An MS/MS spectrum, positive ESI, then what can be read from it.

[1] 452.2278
257.1172; 53 C16H17O3+ | 271.1333; 46 C17H19O3+ | 285.1128; 54 | 299.1288; 53 | 299.1646; 50 C19H23O3+ | 313.1437; 49 | 317.1385; 53 C18H21O5+ | 327.1227; 58 | 327.1598; 60 C20H23O4+ | 341.1751; 52 C21H25O4+ | 345.1336; 78 | 359.1484; 63 | 359.1861; 72 C21H27O5+ (loss of C2H7NO3) | 377.1598; 80 C20H25O7+ (loss of C3H9NO) | 387.1836; 89 | 405.1538; 100 | 405.1930; 66 C22H29O7+ (loss of CH5NO) | 419.2141; 69
What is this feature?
Best ion formula, uncertain: C23H34NO8+. (p = 0.64). Retention 8.5 min.

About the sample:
Source given for the study: environmental samples
MS platform: Q Exactive
Preparation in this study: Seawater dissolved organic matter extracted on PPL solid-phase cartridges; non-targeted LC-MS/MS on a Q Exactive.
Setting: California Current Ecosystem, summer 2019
Extract: PPL solid-phase extraction
Material: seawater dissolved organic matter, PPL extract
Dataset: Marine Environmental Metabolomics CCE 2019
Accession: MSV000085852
